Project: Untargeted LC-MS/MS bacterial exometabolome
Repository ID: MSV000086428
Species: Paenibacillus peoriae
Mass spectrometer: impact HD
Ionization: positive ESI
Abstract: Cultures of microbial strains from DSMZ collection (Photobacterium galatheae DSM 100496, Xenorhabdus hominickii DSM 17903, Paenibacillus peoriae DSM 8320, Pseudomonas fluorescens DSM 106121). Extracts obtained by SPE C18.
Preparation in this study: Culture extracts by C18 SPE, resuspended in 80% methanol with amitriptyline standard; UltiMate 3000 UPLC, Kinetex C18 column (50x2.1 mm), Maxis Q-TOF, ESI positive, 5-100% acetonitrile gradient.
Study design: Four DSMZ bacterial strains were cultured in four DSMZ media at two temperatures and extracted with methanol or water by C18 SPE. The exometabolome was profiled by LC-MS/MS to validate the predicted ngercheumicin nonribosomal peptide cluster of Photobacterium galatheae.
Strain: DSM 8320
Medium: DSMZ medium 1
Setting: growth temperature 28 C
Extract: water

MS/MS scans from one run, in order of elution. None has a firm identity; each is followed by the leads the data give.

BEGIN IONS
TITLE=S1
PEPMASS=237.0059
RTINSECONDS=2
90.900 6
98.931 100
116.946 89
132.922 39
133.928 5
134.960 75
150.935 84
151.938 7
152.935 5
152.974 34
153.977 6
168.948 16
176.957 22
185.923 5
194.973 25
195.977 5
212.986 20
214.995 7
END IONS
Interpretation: Reads as inorganic or metal-containing ion.

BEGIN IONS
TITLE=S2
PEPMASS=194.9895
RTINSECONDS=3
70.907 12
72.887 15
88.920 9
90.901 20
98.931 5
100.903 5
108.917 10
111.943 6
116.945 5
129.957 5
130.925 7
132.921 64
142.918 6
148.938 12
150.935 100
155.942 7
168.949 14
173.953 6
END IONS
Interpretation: Reads as inorganic or metal-containing ion.

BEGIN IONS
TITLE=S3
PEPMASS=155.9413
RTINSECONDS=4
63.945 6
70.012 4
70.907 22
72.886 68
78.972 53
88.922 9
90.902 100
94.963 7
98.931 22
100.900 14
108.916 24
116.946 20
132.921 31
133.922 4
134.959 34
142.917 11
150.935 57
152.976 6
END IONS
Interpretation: Reads as inorganic or metal-containing ion.

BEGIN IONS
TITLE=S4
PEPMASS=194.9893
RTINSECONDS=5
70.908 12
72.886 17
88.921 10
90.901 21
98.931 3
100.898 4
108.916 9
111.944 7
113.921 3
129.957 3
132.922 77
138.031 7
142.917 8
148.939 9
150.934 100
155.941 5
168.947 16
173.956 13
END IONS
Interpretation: Reads as inorganic or metal-containing ion.

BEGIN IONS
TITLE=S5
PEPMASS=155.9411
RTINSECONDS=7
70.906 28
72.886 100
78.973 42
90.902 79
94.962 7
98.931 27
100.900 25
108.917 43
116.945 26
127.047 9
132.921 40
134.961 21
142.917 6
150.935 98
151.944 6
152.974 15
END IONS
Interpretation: Reads as inorganic or metal-containing ion.

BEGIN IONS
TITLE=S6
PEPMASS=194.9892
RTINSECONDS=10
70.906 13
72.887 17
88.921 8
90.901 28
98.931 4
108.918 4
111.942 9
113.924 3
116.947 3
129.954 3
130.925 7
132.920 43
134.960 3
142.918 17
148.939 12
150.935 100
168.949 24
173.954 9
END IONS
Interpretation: Reads as inorganic or metal-containing ion.

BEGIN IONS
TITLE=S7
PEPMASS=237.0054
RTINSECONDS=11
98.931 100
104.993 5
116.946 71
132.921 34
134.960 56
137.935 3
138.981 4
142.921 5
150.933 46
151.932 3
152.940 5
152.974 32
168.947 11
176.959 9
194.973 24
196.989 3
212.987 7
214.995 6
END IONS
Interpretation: Reads as inorganic or metal-containing ion.

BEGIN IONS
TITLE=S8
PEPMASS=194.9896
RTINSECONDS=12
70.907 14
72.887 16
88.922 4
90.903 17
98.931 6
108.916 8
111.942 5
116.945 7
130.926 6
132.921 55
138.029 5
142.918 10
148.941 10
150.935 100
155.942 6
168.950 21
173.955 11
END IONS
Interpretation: Reads as inorganic or metal-containing ion.

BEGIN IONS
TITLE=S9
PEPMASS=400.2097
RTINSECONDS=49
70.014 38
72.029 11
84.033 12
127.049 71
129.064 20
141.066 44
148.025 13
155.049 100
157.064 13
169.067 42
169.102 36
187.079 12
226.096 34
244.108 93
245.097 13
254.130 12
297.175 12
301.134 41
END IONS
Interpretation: By mass alone: 169.102 C13H13+. Formula: undetermined. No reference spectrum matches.

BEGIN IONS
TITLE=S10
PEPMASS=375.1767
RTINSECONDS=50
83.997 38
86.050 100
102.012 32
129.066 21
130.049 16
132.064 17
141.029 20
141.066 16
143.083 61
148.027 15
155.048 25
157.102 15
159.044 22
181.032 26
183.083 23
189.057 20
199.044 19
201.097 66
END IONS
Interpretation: By mass alone: 157.102 C12H13+, 132.064 C5H10NO3+. Formula: undetermined. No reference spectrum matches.

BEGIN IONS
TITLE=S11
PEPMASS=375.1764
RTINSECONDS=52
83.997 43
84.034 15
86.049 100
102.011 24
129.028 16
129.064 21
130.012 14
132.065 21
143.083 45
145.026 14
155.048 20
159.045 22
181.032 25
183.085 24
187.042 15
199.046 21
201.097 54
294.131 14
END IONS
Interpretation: By mass alone: 132.065 C5H10NO3+. Formula: undetermined. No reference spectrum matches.

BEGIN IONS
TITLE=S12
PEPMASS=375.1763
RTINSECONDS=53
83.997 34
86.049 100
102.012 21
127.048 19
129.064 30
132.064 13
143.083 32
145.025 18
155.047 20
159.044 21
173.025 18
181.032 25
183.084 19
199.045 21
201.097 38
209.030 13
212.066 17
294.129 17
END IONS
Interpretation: Formula: undetermined. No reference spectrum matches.

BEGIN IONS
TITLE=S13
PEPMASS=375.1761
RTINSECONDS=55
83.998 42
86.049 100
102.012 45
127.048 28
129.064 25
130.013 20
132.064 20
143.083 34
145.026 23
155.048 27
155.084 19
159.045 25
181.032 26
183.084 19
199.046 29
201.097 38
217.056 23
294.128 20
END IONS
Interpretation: By mass alone: 132.064 C5H10NO3+. Formula: undetermined. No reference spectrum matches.

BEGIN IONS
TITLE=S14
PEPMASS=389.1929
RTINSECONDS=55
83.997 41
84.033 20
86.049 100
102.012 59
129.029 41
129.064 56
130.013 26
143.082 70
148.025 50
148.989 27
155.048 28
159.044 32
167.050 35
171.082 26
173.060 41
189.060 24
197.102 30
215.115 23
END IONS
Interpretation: Formula: undetermined. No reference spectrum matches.

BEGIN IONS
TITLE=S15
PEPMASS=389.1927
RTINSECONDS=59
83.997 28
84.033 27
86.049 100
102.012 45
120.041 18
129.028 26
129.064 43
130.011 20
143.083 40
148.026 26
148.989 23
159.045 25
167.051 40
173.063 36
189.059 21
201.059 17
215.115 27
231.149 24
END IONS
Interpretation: Formula: undetermined. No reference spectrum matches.
